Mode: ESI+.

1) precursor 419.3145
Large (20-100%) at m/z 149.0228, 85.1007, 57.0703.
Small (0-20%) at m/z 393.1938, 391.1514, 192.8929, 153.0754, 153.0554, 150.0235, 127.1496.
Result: C26H43O4+; most likely C26H42O4 as [M+H]+. No structure assigned. Confidence 0.85. Retention time: 26.2 min.
Candidates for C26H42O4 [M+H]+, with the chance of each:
Diisononyl phthalate, CC(C)CCCCCCOC(=O)c1ccccc1C(=O)OCCCCCCC(C)C (0.11)
bis(3,4,5-trimethylhexyl) benzene-1,2-dicarboxylate, CC(C)C(C)C(C)CCOC(=O)c1ccccc1C(=O)OCCC(C)C(C)C(C)C (0.04)
CCCC(C)(C)CCCOC(=O)c1ccccc1C(=O)OCCCC(C)CC(C)C (0.04)
Octyl decyl phthalate, CCCCCCCCCCOC(=O)c1ccccc1C(=O)OCCCCCCCC (0.03)
none of these (0.78)
Annotated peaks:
m/z 153.0554 C8H9O3+
m/z 149.0228 C8H5O3+
m/z 85.1007 C6H13+
m/z 57.0703 C4H9+

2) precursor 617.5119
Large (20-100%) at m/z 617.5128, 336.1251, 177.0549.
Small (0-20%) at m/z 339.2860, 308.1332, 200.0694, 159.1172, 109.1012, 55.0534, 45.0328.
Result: Tentative composition C39H69O5+. Retention time: 26.2 min.

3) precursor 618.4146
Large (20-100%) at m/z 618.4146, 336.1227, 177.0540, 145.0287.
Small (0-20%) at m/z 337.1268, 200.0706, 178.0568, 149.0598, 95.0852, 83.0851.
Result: Fragments with one fitting formula: 95.0852 C7H11+, 83.0851 C6H11+. Retention time: 26.2 min.

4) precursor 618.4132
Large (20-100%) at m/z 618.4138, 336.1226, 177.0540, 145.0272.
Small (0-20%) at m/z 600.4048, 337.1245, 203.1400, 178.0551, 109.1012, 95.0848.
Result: Tentative composition C39H56NO5+. Confidence 0.59. Retention time: 26.2 min.
Annotated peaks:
m/z 618.4138 precursor
m/z 600.4048 C39H54NO4+ (H2O lost)
m/z 336.1226 C20H18NO4+
m/z 177.0540 C10H9O3+
m/z 109.1012 C8H13+
m/z 95.0848 C7H11+

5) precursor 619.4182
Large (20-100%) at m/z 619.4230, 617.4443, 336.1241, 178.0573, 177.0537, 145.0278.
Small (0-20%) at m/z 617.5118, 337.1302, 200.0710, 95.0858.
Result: Fragments with one fitting formula: 95.0858 C7H11+. Retention time: 26.2 min.

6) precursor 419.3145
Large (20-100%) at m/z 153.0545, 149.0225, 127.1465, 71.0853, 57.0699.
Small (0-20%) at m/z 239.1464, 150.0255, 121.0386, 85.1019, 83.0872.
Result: C26H43O4+; most likely C26H42O4 as [M+H]+. No structure assigned. Class: Benzene and substituted derivatives. Confidence 0.80. Retention time: 26.2 min.
Candidates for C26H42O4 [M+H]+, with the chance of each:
Diisononyl phthalate, CC(C)CCCCCCOC(=O)c1ccccc1C(=O)OCCCCCCC(C)C (0.12)
Bis(3,5,5-trimethylhexyl) phthalate, CC(CCOC(=O)c1ccccc1C(=O)OCCC(C)CC(C)(C)C)CC(C)(C)C (0.03)
none of these (0.85)
Annotated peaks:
m/z 153.0545 C8H9O3+
m/z 149.0225 C8H5O3+
m/z 85.1019 C6H13+
m/z 71.0853 C5H11+
m/z 57.0699 C4H9+

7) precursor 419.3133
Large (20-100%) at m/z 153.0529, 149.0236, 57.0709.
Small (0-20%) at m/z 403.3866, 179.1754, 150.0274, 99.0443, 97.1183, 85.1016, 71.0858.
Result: C26H43O4+; most likely C26H42O4 as [M+H]+. No structure assigned. Class: Benzene and substituted derivatives. Confidence 0.90. Retention time: 26.2 min.
Candidates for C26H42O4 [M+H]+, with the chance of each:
Diisononyl phthalate, CC(C)CCCCCCOC(=O)c1ccccc1C(=O)OCCCCCCC(C)C (0.26)
bis(4,6-dimethylheptyl) benzene-1,2-dicarboxylate, CC(C)CC(C)CCCOC(=O)c1ccccc1C(=O)OCCCC(C)CC(C)C (0.08)
bis(2-methyloctan-2-yl) benzene-1,2-dicarboxylate, CCCCCCC(C)(C)OC(=O)c1ccccc1C(=O)OC(C)(C)CCCCCC (0.06)
bis(4,5-dimethylheptyl) benzene-1,2-dicarboxylate, CCC(C)C(C)CCCOC(=O)c1ccccc1C(=O)OCCCC(C)C(C)CC (0.05)
Octyl decyl phthalate, CCCCCCCCCCOC(=O)c1ccccc1C(=O)OCCCCCCCC (0.05)
none of these (0.50)
Annotated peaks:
m/z 149.0236 C8H5O3+
m/z 99.0443 C5H7O2+
m/z 85.1016 C6H13+
m/z 71.0858 C5H11+

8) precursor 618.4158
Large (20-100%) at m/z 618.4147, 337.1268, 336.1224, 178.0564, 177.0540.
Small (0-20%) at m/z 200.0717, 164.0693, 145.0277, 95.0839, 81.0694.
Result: Fragments with one fitting formula: 81.0694 C6H9+. Retention time: 26.2 min.

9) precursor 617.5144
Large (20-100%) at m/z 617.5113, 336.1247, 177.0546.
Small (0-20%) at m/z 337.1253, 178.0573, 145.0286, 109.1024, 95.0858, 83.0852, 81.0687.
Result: Fragments with one fitting formula: 95.0858 C7H11+, 83.0852 C6H11+. Retention time: 26.2 min.

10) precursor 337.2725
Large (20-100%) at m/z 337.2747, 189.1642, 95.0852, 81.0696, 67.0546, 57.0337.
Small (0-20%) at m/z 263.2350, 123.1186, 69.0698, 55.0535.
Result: Tentatively the lipid MG 18:2 (C21H38O4, [M+H-H2O]+). Confidence 0.58. Retention time: 26.2 min.
Annotated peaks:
m/z 337.2747 precursor
m/z 189.1642 C14H21+
m/z 95.0852 C7H11+
m/z 81.0696 C6H9+
m/z 69.0698 C5H9+
m/z 67.0546 C5H7+
m/z 57.0337 C3H5O+
m/z 55.0535 C4H7+

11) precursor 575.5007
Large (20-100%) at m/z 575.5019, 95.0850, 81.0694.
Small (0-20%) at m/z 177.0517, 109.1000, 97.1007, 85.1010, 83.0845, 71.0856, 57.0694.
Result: C37H67O4+; most likely C37H68O5 as [M+H-H2O]+. No structure assigned. Confidence 0.82. Retention time: 26.2 min.
Annotated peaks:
m/z 575.5019 precursor
m/z 97.1007 C7H13+
m/z 95.0850 C7H11+
m/z 85.1010 C6H13+
m/z 83.0845 C6H11+
m/z 81.0694 C6H9+
m/z 71.0856 C5H11+
m/z 57.0694 C4H9+

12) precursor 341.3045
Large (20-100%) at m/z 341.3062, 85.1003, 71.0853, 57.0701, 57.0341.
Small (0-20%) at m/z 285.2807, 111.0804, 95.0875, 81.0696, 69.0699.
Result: Probably MG 18:0, C21H42O4, as [M+H-H2O]+. Confidence 0.76. Retention time: 26.3 min.
Annotated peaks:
m/z 341.3062 precursor
m/z 111.0804 C7H11O+
m/z 85.1003 C6H13+
m/z 81.0696 C6H9+
m/z 71.0853 C5H11+
m/z 69.0699 C5H9+
m/z 57.0701 C4H9+
m/z 57.0341 C3H5O+

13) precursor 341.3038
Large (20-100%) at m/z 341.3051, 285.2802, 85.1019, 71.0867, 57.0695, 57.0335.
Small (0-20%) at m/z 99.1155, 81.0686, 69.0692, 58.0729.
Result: Ion formula C21H41O3+; adduct and structure open. A better scan would help confirm this. Confidence 0.98. Retention time: 26.3 min.
Annotated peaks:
m/z 341.3051 precursor
m/z 85.1019 C6H13+
m/z 69.0692 C5H9+
m/z 57.0695 C4H9+
m/z 57.0335 C3H5O+

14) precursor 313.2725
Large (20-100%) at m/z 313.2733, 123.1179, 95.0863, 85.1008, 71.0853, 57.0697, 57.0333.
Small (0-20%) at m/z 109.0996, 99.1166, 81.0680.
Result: Tentatively the lipid MG 16:0 (C19H38O4, [M+H-H2O]+). A better scan would help confirm this. Confidence 0.54. Retention time: 26.3 min.
Annotated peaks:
m/z 313.2733 precursor
m/z 99.1166 C7H15+
m/z 95.0863 C7H11+
m/z 85.1008 C6H13+
m/z 71.0853 C5H11+
m/z 57.0697 C4H9+
m/z 57.0333 C3H5O+

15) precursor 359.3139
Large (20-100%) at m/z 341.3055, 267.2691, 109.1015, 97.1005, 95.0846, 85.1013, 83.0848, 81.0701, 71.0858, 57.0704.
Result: Tentatively the lipid MG 18:0 (C21H42O4, [M+H]+). Confidence 0.56. Retention time: 26.3 min.
Annotated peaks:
m/z 341.3055 C21H41O3+ (H2O lost)
m/z 109.1015 C8H13+
m/z 97.1005 C7H13+
m/z 95.0846 C7H11+
m/z 85.1013 C6H13+
m/z 83.0848 C6H11+
m/z 81.0701 C6H9+
m/z 71.0858 C5H11+
m/z 57.0704 C4H9+

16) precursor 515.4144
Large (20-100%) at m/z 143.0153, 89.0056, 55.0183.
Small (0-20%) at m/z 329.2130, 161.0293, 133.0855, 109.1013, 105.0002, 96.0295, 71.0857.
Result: Fragments with one fitting formula: 133.0855 C6H13O3+, 109.1013 C8H13+, 71.0857 C5H11+, 55.0183 C3H3O+. Retention time: 26.3 min.

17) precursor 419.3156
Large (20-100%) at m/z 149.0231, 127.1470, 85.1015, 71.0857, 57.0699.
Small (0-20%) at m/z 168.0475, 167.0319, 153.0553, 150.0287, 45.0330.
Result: Ion formula C26H43O4+; adduct and structure open. A better scan would help confirm this. Confidence 0.91. Retention time: 26.3 min.
Candidates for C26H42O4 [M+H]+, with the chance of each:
Diisononyl phthalate, CC(C)CCCCCCOC(=O)c1ccccc1C(=O)OCCCCCCC(C)C (0.21)
bis(4,6-dimethylheptyl) benzene-1,2-dicarboxylate, CC(C)CC(C)CCCOC(=O)c1ccccc1C(=O)OCCCC(C)CC(C)C (0.04)
Dinonyl phthalate, CCCCCCCCCOC(=O)c1ccccc1C(=O)OCCCCCCCCC (0.04)
Octyl decyl phthalate, CCCCCCCCCCOC(=O)c1ccccc1C(=O)OCCCCCCCC (0.04)
2-(16-methylheptadecoxycarbonyl)benzoic acid, CC(C)CCCCCCCCCCCCCCCOC(=O)c1ccccc1C(=O)O (0.03)
none of these (0.64)
Annotated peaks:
m/z 153.0553 C8H9O3+
m/z 149.0231 C8H5O3+
m/z 127.1470 C9H19+
m/z 85.1015 C6H13+
m/z 71.0857 C5H11+
m/z 57.0699 C4H9+
m/z 45.0330 C2H5O+

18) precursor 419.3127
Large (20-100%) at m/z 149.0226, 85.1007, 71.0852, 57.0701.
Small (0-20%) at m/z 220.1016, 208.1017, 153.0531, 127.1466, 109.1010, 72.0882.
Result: Fragments with one fitting formula: 109.1010 C8H13+, 85.1007 C6H13+, 71.0852 C5H11+, 57.0701 C4H9+. Retention time: 26.4 min.

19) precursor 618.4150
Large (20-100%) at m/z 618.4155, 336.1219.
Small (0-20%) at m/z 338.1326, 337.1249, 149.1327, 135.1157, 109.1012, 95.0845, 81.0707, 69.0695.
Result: Fragments with one fitting formula: 149.1327 C11H17+, 109.1012 C8H13+, 69.0695 C5H9+. Retention time: 26.4 min.

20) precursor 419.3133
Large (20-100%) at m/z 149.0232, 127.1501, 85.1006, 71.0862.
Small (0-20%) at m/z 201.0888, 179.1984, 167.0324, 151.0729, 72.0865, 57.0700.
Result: C26H43O4+; most likely C26H42O4 as [M+H]+. No structure assigned. Class: Benzene and substituted derivatives. A better scan would help confirm this. Confidence 0.84. Retention time: 26.4 min.
Candidates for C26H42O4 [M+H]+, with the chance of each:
Maxacalcitol, C=C1C(=CC=C2CCCC3(C)C2CCC3C(C)OCCC(C)(C)O)CC(O)CC1O (0.23)
bis(4,6-dimethylheptyl) benzene-1,2-dicarboxylate, CC(C)CC(C)CCCOC(=O)c1ccccc1C(=O)OCCCC(C)CC(C)C (0.07)
bis(4,5-dimethylheptyl) benzene-1,2-dicarboxylate, CCC(C)C(C)CCCOC(=O)c1ccccc1C(=O)OCCCC(C)C(C)CC (0.06)
bis(4,5,5-trimethylhexyl) benzene-1,2-dicarboxylate, CC(CCCOC(=O)c1ccccc1C(=O)OCCCC(C)C(C)(C)C)C(C)(C)C (0.05)
Bis(3,5,5-trimethylhexyl) phthalate, CC(CCOC(=O)c1ccccc1C(=O)OCCC(C)CC(C)(C)C)CC(C)(C)C (0.04)
none of these (0.55)
Annotated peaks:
m/z 149.0232 C8H5O3+
m/z 85.1006 C6H13+
m/z 71.0862 C5H11+
m/z 57.0700 C4H9+

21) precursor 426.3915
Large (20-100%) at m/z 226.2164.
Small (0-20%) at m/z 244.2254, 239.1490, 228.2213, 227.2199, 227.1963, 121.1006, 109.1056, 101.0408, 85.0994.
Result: Tentative composition C26H52NO3+. A better scan would help confirm this. Confidence 0.81. Retention time: 26.4 min.
Annotated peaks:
m/z 226.2164 C14H28NO+
m/z 121.1006 C9H13+

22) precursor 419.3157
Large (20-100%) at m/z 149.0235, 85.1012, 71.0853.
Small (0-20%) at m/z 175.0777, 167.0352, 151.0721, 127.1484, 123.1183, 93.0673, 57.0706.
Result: C26H43O4+; most likely C26H42O4 as [M+H]+. No structure assigned. A better scan would help confirm this. Confidence 0.84. Retention time: 26.4 min.
Candidates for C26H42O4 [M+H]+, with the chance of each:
Maxacalcitol, C=C1C(=CC=C2CCCC3(C)C2CCC3C(C)OCCC(C)(C)O)CC(O)CC1O (0.23)
bis(4,6-dimethylheptyl) benzene-1,2-dicarboxylate, CC(C)CC(C)CCCOC(=O)c1ccccc1C(=O)OCCCC(C)CC(C)C (0.07)
bis(4,5-dimethylheptyl) benzene-1,2-dicarboxylate, CCC(C)C(C)CCCOC(=O)c1ccccc1C(=O)OCCCC(C)C(C)CC (0.06)
bis(4,5,5-trimethylhexyl) benzene-1,2-dicarboxylate, CC(CCCOC(=O)c1ccccc1C(=O)OCCCC(C)C(C)(C)C)C(C)(C)C (0.05)
Bis(3,5,5-trimethylhexyl) phthalate, CC(CCOC(=O)c1ccccc1C(=O)OCCC(C)CC(C)(C)C)CC(C)(C)C (0.04)
none of these (0.55)
Annotated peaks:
m/z 149.0235 C8H5O3+
m/z 127.1484 C9H19+
m/z 85.1012 C6H13+
m/z 71.0853 C5H11+
m/z 57.0706 C4H9+

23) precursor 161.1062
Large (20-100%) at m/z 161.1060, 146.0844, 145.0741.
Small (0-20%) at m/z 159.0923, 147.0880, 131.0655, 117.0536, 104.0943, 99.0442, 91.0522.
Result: Tentative composition C10H13N2+. A better scan would help confirm this. Retention time: 26.4 min.

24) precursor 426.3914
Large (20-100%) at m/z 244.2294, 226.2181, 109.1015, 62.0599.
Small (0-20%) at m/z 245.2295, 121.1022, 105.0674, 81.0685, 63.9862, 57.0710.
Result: Ion formula C26H52NO3+; adduct and structure open. A better scan would help confirm this. Retention time: 26.4 min.

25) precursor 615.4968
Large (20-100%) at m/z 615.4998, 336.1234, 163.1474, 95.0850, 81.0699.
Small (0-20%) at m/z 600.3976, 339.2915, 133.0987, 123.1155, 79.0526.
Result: Tentative composition C39H67O5+. Retention time: 26.4 min.

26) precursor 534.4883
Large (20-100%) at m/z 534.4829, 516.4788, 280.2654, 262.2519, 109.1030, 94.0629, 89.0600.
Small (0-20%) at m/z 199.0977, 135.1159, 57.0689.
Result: Mass differences fit H2O to 516.4788. Fragments with one fitting formula: 89.0600 C4H9O2+. Possible markers: 89.0600 (polyethylene glycol unit). Retention time: 26.4 min.

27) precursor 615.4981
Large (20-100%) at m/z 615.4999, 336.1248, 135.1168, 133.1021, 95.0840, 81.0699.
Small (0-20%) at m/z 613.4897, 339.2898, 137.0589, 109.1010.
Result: Ion formula C39H67O5+; adduct and structure open. A better scan would help confirm this. Retention time: 26.4 min.

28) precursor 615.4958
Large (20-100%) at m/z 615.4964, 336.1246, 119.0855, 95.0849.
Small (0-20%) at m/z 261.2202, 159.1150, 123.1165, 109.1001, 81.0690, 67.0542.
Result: C39H67O5+; most likely C39H66O5 as [M+H]+. No structure assigned. Confidence 0.71. Retention time: 26.4 min.
Annotated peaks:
m/z 615.4964 precursor
m/z 261.2202 C18H29O+
m/z 123.1165 C9H15+
m/z 119.0855 C9H11+
m/z 109.1001 C8H13+
m/z 95.0849 C7H11+
m/z 81.0690 C6H9+
m/z 67.0542 C5H7+

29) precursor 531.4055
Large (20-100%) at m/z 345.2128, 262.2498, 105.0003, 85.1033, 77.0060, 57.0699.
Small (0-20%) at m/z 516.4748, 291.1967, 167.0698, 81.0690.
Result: [M+H]+ of C30H58O5S; probably CCCCCCCCCCCCOC(=O)CCSCCC(=O)OCCCCCCC(O)CCCCC or a near isomer. Class: Carboxylic acids and derivatives. Confidence 0.75. Retention time: 26.4 min.
Candidates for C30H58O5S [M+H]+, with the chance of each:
Didodecyl 3,3'-sulphinylbispropionate, CCCCCCCCCCCCOC(=O)CC[S+]([O-])CCC(=O)OCCCCCCCCCCCC (0.30)
CCCCCCCCCCCCOC(=O)CCSCCC(=O)OCCCCCCC(O)CCCCC (0.04)
none of these (0.66)
Annotated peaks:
m/z 167.0698 C9H11O3+
m/z 105.0003 C3H5O2S+
m/z 81.0690 C6H9+
m/z 77.0060 C2H5OS+
m/z 57.0699 C4H9+

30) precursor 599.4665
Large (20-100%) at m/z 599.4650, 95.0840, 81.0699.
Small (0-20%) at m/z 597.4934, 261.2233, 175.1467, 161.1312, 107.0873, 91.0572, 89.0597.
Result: Tentative composition C38H63O5+. A better scan would help confirm this. Retention time: 26.5 min.

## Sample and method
Species: Nepenthes x ventrata
Acquired on: Bruker Daltonics maXis series
Material: pitcher tissue
Method: concentrated injection, positive mode
Time: 72 h
Extract: polar (methanol buffer)
Treatment: untreated (no prey)
Data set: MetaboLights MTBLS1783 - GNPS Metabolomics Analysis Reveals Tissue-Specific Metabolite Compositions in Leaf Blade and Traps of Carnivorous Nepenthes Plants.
